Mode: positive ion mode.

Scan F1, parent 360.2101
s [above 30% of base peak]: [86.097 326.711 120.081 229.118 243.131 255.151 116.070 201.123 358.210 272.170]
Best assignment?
C16H30N3O6+; most likely C16H29N3O6 as [M+H]+. No structure assigned. A better scan would help confirm this. RT = 148 s.
Peak assignments: m/z 86.097 C5H12N+ | m/z 116.070 C5H10NO2+ | m/z 120.081 C8H10N+ | m/z 201.123 C9H17N2O3+ (C7H13NO3 lost) | m/z 229.118 C10H17N2O4+ (C6H13NO2 lost) | m/z 243.131 C11H19N2O4+ (C5H11NO2 lost)

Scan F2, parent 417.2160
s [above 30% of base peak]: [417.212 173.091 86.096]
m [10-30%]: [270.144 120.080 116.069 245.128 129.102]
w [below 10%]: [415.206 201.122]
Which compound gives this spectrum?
[M+H]+ of C21H28N4O5; a weak lead is NC(Cc1ccccc1)C(=O)N1CCCC1C(=O)NCC(=O)N1CCCC1C(=O)O or something close to it. A better scan would help confirm this. RT = 149 s.
Structure candidates for C21H28N4O5 [M+H]+, most likely first: NC(Cc1ccccc1)C(=O)N1CCCC1C(=O)NCC(=O)N1CCCC1C(=O)O, p=54% | O=C(O)CNC(=O)C1CCCN1C(=O)C(Cc1ccccc1)NC(=O)C1CCCN1, p=6% | none of these, p=40%
Peak assignments: m/z 86.096 C5H12N+ | m/z 120.080 C8H10N+ | m/z 129.102 C6H13N2O+ | m/z 173.091 C7H13N2O3+ | m/z 201.122 C9H17N2O3+ | m/z 245.128 C14H17N2O2+ (C7H12N2O3 lost) | m/z 270.144 C12H20N3O4+ (C9H9NO lost) | m/z 417.212 C21H29N4O5+ precursor

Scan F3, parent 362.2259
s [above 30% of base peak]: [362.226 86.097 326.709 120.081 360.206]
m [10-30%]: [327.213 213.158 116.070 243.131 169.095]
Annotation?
Small ions: 120.081 C8H10N+, 116.070 C5H10NO2+, 86.097 C5H12N+. Commonly read as 120.081 (phenylalanine immonium), 86.097 (leucine or isoleucine immonium), though other structures fit. RT = 151 s

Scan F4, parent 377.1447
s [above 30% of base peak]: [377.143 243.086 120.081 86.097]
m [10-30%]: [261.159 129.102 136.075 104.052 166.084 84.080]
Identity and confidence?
Tentatively Riboflavin, Cc1cc2nc3c(=O)[nH]c(=O)nc-3n(CC(O)C(O)C(O)CO)c2cc1C (C17H20N4O6, [M+H]+). Class: Pteridines and derivatives. RT = 151 s.
Structure candidates for C17H20N4O6 [M+H]+, most likely first: Riboflavin, Cc1cc2nc3c(=O)[nH]c(=O)nc-3n(CC(O)C(O)C(O)CO)c2cc1C, p=56% | Cc1ccc2c(nc3c(=O)[nH]c(=O)nc-3n2CC(O)C(O)C(O)CO)c1C, p=8% | none of these, p=36%
Peak assignments: m/z 84.080 C5H10N+ | m/z 86.097 C5H12N+ | m/z 120.081 C8H10N+ | m/z 129.102 C6H13N2O+ | m/z 136.075 C8H10NO+ | m/z 166.084 C9H12NO2+ | m/z 261.159 C15H21N2O2+ (C2N2O4 lost) | m/z 377.143 C17H21N4O6+ precursor

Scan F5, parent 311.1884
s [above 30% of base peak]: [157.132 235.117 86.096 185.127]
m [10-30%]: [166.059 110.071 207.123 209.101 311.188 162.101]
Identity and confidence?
Small ions: 86.096 C5H12N+. Commonly read as 86.096 (leucine or isoleucine immonium), though other structures fit. RT = 153 s

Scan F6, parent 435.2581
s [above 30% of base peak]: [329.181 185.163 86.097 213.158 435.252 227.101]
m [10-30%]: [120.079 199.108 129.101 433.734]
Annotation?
Small ions: 86.097 C5H12N+. Commonly read as 86.097 (leucine or isoleucine immonium), though other structures fit. RT = 153 s

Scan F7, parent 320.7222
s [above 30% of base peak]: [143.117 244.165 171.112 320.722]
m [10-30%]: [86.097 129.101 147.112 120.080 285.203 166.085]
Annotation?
Small ions: 120.080 C8H10N+, 86.097 C5H12N+. Commonly read as 120.080 (phenylalanine immonium), 86.097 (leucine or isoleucine immonium), though other structures fit. RT = 153 s

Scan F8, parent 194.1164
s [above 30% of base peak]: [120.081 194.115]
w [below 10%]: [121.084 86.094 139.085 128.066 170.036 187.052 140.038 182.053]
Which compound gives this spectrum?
[M+H]+ of C11H15NO2, probably Ethyl L-phenylalanate, CCOC(=O)C(N)Cc1ccccc1. Class: Carboxylic acids and derivatives. A better scan would help confirm this. RT = 154 s.
Structure candidates for C11H15NO2 [M+H]+, most likely first: Ethyl L-phenylalanate, CCOC(=O)C(N)Cc1ccccc1, p=76% | none of these, p=24%
Peak assignments: m/z 120.081 C8H10N+ phenylalanine immonium | m/z 194.115 C11H16NO2+ precursor

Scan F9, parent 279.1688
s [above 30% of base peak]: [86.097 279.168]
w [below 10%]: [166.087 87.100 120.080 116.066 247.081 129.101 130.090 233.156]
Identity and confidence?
C15H23N2O3+; most likely C15H22N2O3 as [M+H]+. No structure assigned. Class: Carboxylic acids and derivatives. A better scan would help confirm this. RT = 155 s.
Structure candidates for C15H22N2O3 [M+H]+, most likely first: H-Leu-Phe-OH, CC(C)CC(N)C(=O)NC(Cc1ccccc1)C(=O)O, p=13% | H-Ile-Phe, CCC(C)C(N)C(=O)NC(Cc1ccccc1)C(=O)O, p=3% | none of these, p=84%
Peak assignments: m/z 86.097 C5H12N+ (C10H11NO3 lost) | m/z 120.080 C8H10N+ (C7H13NO3 lost) | m/z 279.168 C15H23N2O3+ precursor

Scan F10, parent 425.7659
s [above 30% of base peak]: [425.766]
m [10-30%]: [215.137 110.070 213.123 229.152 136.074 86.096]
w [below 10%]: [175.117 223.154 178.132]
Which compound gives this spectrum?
Small ions: 86.096 C5H12N+. Commonly read as 86.096 (leucine or isoleucine immonium), though other structures fit. RT = 155 s

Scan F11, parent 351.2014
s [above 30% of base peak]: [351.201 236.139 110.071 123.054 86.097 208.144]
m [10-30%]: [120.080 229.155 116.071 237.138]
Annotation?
Ion formula probably C17H27N4O4+. RT = 156 s.
Peak assignments: m/z 86.097 C5H12N+ | m/z 110.071 C5H8N3+ | m/z 116.071 C5H10NO2+ | m/z 120.080 C8H10N+ | m/z 123.054 C6H7N2O+ | m/z 208.144 C11H18N3O+ (C6H9NO3 lost) | m/z 229.155 C11H21N2O3+ (C6H6N2O lost) | m/z 236.139 C12H18N3O2+ (C5H9NO2 lost) | m/z 237.138 C16H17N2+ (CH10N2O4 lost) | m/z 351.201 C17H27N4O4+ precursor

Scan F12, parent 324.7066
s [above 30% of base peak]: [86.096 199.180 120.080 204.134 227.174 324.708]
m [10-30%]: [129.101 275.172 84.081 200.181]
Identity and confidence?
Small ions: 86.096 C5H12N+, 84.081 C5H10N+. Commonly read as 86.096 (leucine or isoleucine immonium), 84.081 (lysine or pipecolate immonium), though other structures fit. RT = 157 s

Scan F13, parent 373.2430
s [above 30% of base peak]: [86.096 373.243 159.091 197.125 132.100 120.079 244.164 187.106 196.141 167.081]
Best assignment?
Ion formula probably C17H33N4O5+. RT = 157 s.
Structure candidates for C17H32N4O5 [M+H]+, most likely first: Leu-Gln-Leu, CC(C)CC(N)C(=O)NC(CCC(N)=O)C(=O)NC(CC(C)C)C(=O)O, p=5% | Gln-Ile-Ile, CCC(C)C(NC(=O)C(NC(=O)C(N)CCC(N)=O)C(C)CC)C(=O)O, p=5% | CCC(C)C(NC(=O)C(NC(=O)C(CCN)NC=O)C(C)CC)C(=O)O (in silico), p=4% | none of these, p=86%
Peak assignments: m/z 86.096 C5H12N+ | m/z 159.091 C10H11N2+ | m/z 167.081 C8H11N2O2+ | m/z 187.106 C8H15N2O3+ (C9H18N2O2 lost) | m/z 244.164 C11H22N3O3+ (C6H11NO2 lost) | m/z 373.243 C17H33N4O5+ precursor

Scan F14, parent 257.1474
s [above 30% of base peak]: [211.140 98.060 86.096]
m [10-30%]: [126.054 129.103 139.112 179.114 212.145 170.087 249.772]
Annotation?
The ion is C12H21N2O4+. A better scan would help confirm this. RT = 157 s

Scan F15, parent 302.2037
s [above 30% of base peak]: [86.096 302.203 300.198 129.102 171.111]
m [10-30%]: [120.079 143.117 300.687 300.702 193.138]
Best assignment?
Ion formula probably C14H28N3O4+. A better scan would help confirm this. RT = 157 s.
Structure candidates for C14H27N3O4 [M+H]+, most likely first: CC(C)CC(N)C(=O)NCC(=O)NC(CC(C)C)C(=O)O, p=5% | Gly-Leu-Leu, CC(C)CC(NC(=O)C(CC(C)C)NC(=O)CN)C(=O)O, p=4% | Gly-Leu-Ile, CCC(C)C(NC(=O)C(CC(C)C)NC(=O)CN)C(=O)O, p=4% | none of these, p=87%
Peak assignments: m/z 86.096 C5H12N+ | m/z 129.102 C6H13N2O+ (C8H15NO3 lost) | m/z 143.117 C7H15N2O+ (C7H13NO3 lost) | m/z 171.111 C8H15N2O2+ (C6H13NO2 lost) | m/z 302.203 C14H28N3O4+ precursor

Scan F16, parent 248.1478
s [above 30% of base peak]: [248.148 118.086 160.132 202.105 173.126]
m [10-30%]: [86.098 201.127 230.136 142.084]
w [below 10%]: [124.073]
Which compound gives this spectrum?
Ion formula probably C11H22NO5+. RT = 159 s.
Structure candidates for C11H21NO5 [M+H]+, most likely first: CCOC(=O)CCNC(=O)C(O)C(C)(C)CO, p=7% | CC(C)(CO)C(O)C(=O)NCCC(=O)CCO, p=3% | none of these, p=90%
Peak assignments: m/z 118.086 C5H12NO2+ (C6H10O3 lost) | m/z 142.084 C7H12NO2+ (C4H10O3 lost) | m/z 160.132 C8H18NO2+ (C3H4O3 lost) | m/z 202.105 C9H16NO4+ (C2H6O lost) | m/z 230.136 C11H20NO4+ (H2O lost) | m/z 248.148 C11H22NO5+ precursor

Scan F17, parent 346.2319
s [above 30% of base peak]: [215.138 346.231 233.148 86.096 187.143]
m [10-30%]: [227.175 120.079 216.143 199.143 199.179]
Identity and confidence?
[M+H]+ of C16H31N3O5; a weak lead is Ile-Thr-Leu, CCC(C)C(N)C(=O)NC(C(=O)NC(CC(C)C)C(=O)O)C(C)O or something close to it. Class: Polypeptides. RT = 161 s.
Peak assignments: m/z 86.096 C5H12N+ | m/z 120.079 C8H10N+ | m/z 187.143 C9H19N2O2+ (C7H13NO3 lost) | m/z 199.143 C10H19N2O2+ (C6H13NO3 lost) | m/z 199.179 C11H23N2O+ (C5H9NO4 lost) | m/z 215.138 C10H19N2O3+ (C6H13NO2 lost) | m/z 227.175 C12H23N2O2+ (C4H9NO3 lost) | m/z 233.148 C10H21N2O4+ (C6H11NO lost) | m/z 346.231 C16H32N3O5+ precursor

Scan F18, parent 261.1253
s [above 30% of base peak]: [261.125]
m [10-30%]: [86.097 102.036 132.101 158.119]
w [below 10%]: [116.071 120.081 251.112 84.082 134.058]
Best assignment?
C11H21N2O3S+; most likely C11H20N2O3S as [M+H]+. No structure assigned. Class: Carboxylic acids and derivatives. A better scan would help confirm this. RT = 162 s.
Peak assignments: m/z 86.097 C5H12N+ (C6H9NO3S lost) | m/z 102.036 C4H8NS+ (C7H13NO3 lost) | m/z 116.071 C5H10NO2+ (C6H11NOS lost) | m/z 120.081 C8H10N+ (C3H11NO3S lost) | m/z 132.101 C6H14NO2+ (C5H7NOS lost) | m/z 134.058 C8H8NO+ (C3H13NO2S lost) | m/z 261.125 C11H21N2O3S+ precursor

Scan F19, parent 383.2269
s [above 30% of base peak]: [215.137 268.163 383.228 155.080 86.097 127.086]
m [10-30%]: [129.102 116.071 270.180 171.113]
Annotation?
C18H31N4O5+; most likely C18H30N4O5 as [M+H]+. No structure assigned. RT = 162 s.
Peak assignments: m/z 86.097 C5H12N+ | m/z 116.071 C5H10NO2+ | m/z 127.086 C6H11N2O+ | m/z 129.102 C6H13N2O+ | m/z 155.080 C7H11N2O2+ | m/z 171.113 C8H15N2O2+ | m/z 215.137 C10H19N2O3+ (C8H12N2O2 lost) | m/z 268.163 C13H22N3O3+ (C5H9NO2 lost) | m/z 270.180 C13H24N3O3+ (C5H7NO2 lost) | m/z 383.228 C18H31N4O5+ precursor

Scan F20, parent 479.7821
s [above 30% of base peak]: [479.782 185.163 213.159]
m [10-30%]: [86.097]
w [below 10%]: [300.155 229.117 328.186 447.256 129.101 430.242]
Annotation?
Small ions: 86.097 C5H12N+. Commonly read as 86.097 (leucine or isoleucine immonium), though other structures fit. RT = 162 s

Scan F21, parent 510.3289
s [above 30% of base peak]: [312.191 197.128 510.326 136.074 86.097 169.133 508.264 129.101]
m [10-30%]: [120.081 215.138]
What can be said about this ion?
[M+H]+ of C25H43N5O6; a weak lead is CC(C)C(N)C(=O)NC(C(=O)N1CCCC1C(=O)NC(C(=O)N1CCCC1C(=O)O)C(C)C)C(C)C or something close to it. Class: Polypeptides. RT = 164 s.
Structure candidates for C25H43N5O6 [M+H]+, most likely first: CC(C)C(N)C(=O)NC(C(=O)N1CCCC1C(=O)NC(C(=O)N1CCCC1C(=O)O)C(C)C)C(C)C, p=41% | CC(C)C(N)C(=O)NC(C(=O)NC(C(=O)N1CCCC1C(=O)N1CCCC1C(=O)O)C(C)C)C(C)C, p=7% | CC(C)C(NC(=O)C1CCCN1)C(=O)NC(C(=O)NC(C(=O)N1CCCC1C(=O)O)C(C)C)C(C)C (in silico), p=3% | none of these, p=49%
Peak assignments: m/z 86.097 C5H12N+ | m/z 120.081 C8H10N+ | m/z 129.101 C6H13N2O+ | m/z 169.133 C9H17N2O+ | m/z 197.128 C10H17N2O2+ | m/z 215.138 C10H19N2O3+ | m/z 312.191 C15H26N3O4+ (C10H18N2O2 lost) | m/z 510.326 C25H44N5O6+ precursor

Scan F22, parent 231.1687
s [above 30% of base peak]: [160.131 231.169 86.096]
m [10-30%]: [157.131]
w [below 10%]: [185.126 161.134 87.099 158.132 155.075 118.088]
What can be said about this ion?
C11H23N2O3+; most likely C11H22N2O3 as [M+H]+. No structure assigned. A better scan would help confirm this. RT = 165 s.
Peak assignments: m/z 86.096 C5H12N+ (C6H11NO3 lost) | m/z 160.131 C8H18NO2+ (C3H5NO lost) | m/z 231.169 C11H23N2O3+ precursor

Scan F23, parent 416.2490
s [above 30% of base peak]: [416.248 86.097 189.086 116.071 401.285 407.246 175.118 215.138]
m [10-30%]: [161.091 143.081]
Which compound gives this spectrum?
Small ions: 116.071 C5H10NO2+, 86.097 C5H12N+. Commonly read as 86.097 (leucine or isoleucine immonium), though other structures fit. RT = 165 s

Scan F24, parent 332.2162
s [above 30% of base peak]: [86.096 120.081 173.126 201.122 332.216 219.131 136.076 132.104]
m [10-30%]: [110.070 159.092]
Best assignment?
The ion is C15H30N3O5+. A better scan would help confirm this. RT = 166 s.
Structure candidates for C15H29N3O5 [M+H]+, most likely first: Ser-Leu-Leu, CC(C)CC(NC(=O)C(CC(C)C)NC(=O)C(N)CO)C(=O)O, p=16% | Ser-Ile-Ile, CCC(C)C(NC(=O)C(NC(=O)C(N)CO)C(C)CC)C(=O)O, p=13% | Ser-Ile-Leu, CCC(C)C(NC(=O)C(N)CO)C(=O)NC(CC(C)C)C(=O)O, p=9% | Ser-Leu-Ile, CCC(C)C(NC(=O)C(CC(C)C)NC(=O)C(N)CO)C(=O)O, p=7% | none of these, p=55%
Peak assignments: m/z 86.096 C5H12N+ | m/z 110.070 C5H8N3+ | m/z 120.081 C8H10N+ | m/z 136.076 C8H10NO+ (C7H20N2O4 lost) | m/z 159.092 C10H11N2+ (C5H19NO5 lost) | m/z 201.122 C9H17N2O3+ (C6H13NO2 lost) | m/z 219.131 C9H19N2O4+ (C6H11NO lost) | m/z 332.216 C15H30N3O5+ precursor

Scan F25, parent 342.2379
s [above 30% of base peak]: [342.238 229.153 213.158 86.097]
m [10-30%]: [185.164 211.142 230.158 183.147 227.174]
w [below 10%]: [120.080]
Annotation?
[M+H]+ of C17H31N3O4; a weak lead is diprotin A, CCC(C)C(N)C(=O)N1CCCC1C(=O)NC(C(=O)O)C(C)CC or something close to it. Class: Carboxylic acids and derivatives. RT = 167 s.
Structure candidates for C17H31N3O4 [M+H]+, most likely first: diprotin A, CCC(C)C(N)C(=O)N1CCCC1C(=O)NC(C(=O)O)C(C)CC, p=16% | none of these, p=84%
Peak assignments: m/z 86.097 C5H12N+ | m/z 120.080 C8H10N+ | m/z 183.147 C10H19N2O+ (C7H13NO3 lost) | m/z 185.164 C10H21N2O+ (C7H11NO3 lost) | m/z 211.142 C11H19N2O2+ (C6H13NO2 lost) | m/z 213.158 C11H21N2O2+ (C6H11NO2 lost) | m/z 227.174 C12H23N2O2+ (C5H9NO2 lost) | m/z 229.153 C11H21N2O3+ (C6H11NO lost) | m/z 342.238 C17H32N3O4+ precursor

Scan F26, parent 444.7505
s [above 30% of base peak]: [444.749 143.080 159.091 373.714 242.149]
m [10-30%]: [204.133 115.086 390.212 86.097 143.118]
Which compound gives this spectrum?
Small ions: 115.086 C5H11N2O+, 86.097 C5H12N+. Commonly read as 86.097 (leucine or isoleucine immonium), though other structures fit. RT = 168 s

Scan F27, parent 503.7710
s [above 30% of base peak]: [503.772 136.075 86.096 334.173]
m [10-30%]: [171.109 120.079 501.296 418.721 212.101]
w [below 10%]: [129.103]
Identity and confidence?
Small ions: 86.096 C5H12N+. Commonly read as 86.096 (leucine or isoleucine immonium), though other structures fit. RT = 168 s

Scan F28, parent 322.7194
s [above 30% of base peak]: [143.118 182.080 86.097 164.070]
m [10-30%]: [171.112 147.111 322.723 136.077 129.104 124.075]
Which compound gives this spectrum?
Small ions: 86.097 C5H12N+. Commonly read as 86.097 (leucine or isoleucine immonium), though other structures fit. RT = 171 s

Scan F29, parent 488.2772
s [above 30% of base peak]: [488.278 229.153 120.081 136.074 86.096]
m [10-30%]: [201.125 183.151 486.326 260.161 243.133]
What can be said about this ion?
Small ions: 120.081 C8H10N+, 86.096 C5H12N+. Commonly read as 120.081 (phenylalanine immonium), 86.096 (leucine or isoleucine immonium), though other structures fit. Formula candidates: C23H42N3O6S+ 0.08. RT = 172 s

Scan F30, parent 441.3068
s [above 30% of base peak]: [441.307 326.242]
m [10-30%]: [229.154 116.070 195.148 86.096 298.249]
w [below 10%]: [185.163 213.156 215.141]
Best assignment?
C22H41N4O5+; most likely C22H40N4O5 as [M+H]+. No structure assigned. RT = 172 s.
Peak assignments: m/z 86.096 C5H12N+ | m/z 116.070 C5H10NO2+ | m/z 185.163 C10H21N2O+ | m/z 195.148 C11H19N2O+ | m/z 215.141 C15H19O+ | m/z 229.154 C11H21N2O3+ | m/z 326.242 C17H32N3O3+ (C5H9NO2 lost) | m/z 441.307 C22H41N4O5+ precursor

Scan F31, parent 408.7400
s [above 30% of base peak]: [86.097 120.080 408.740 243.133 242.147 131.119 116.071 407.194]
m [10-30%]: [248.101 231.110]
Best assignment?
Small ions: 131.119 C6H15N2O+, 120.080 C8H10N+, 116.071 C5H10NO2+, 86.097 C5H12N+. Commonly read as 120.080 (phenylalanine immonium), 86.097 (leucine or isoleucine immonium), though other structures fit. RT = 173 s

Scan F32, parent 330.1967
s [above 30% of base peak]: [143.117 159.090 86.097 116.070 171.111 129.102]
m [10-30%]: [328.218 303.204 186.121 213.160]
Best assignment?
Small ions: 116.070 C5H10NO2+, 86.097 C5H12N+. Commonly read as 86.097 (leucine or isoleucine immonium), though other structures fit. RT = 175 s

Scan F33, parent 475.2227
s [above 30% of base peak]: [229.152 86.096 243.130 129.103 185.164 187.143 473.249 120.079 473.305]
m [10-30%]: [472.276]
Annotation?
C20H35N4O7S+; most likely C20H34N4O7S as [M+H]+. No structure assigned. A better scan would help confirm this. RT = 175 s.
Structure candidates for C20H34N4O7S [M+H]+, most likely first: CCC(C)C(NC(=O)C1CCCN1C(=O)C(CCSC)NC(=O)C(N)CC(=O)O)C(=O)O (in silico), p=8% | CSCCC(NC(=O)C(N)CC(=O)O)C(=O)N1CCCC1C(=O)NC(CC(C)C)C(=O)O (in silico), p=3% | none of these, p=89%
Peak assignments: m/z 86.096 C5H12N+ | m/z 120.079 C8H10N+ | m/z 129.103 C6H13N2O+ | m/z 185.164 C10H21N2O+ | m/z 187.143 C9H19N2O2+ | m/z 229.152 C11H21N2O3+ | m/z 243.130 C6H19N4O6+

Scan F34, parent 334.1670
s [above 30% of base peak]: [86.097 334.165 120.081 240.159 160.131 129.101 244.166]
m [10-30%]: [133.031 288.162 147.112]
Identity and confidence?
C15H28NO5S+; most likely C15H27NO5S as [M+H]+. No structure assigned. Class: Carboxylic acids and derivatives. A better scan would help confirm this. RT = 176 s.
Structure candidates for C15H27NO5S [M+H]+, most likely first: CSCCC(NC(=O)CCCCCCCCC(=O)O)C(=O)O (in silico), p=13% | none of these, p=87%
Peak assignments: m/z 86.097 C5H12N+ | m/z 120.081 C8H10N+ | m/z 133.031 C5H9O2S+ | m/z 160.131 C8H18NO2+ (C7H10O3S lost) | m/z 240.159 C13H22NO3+ (C2H6O2S lost) | m/z 288.162 C14H26NO3S+ (CH2O2 lost) | m/z 334.165 C15H28NO5S+ precursor

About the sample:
Organism or sample type: Mus musculus
Instrument: maXis
Sample metadata: antibiotics: none; treatment: high-fat diet; material: feces; time: 11 months; method: reverse phase C18, ESI positive, maXis Impact HD; strain: C57Bl/6; extract: ethanol-water (9:1); genotype: wild type; health: NASH, obesity, HCC
Study: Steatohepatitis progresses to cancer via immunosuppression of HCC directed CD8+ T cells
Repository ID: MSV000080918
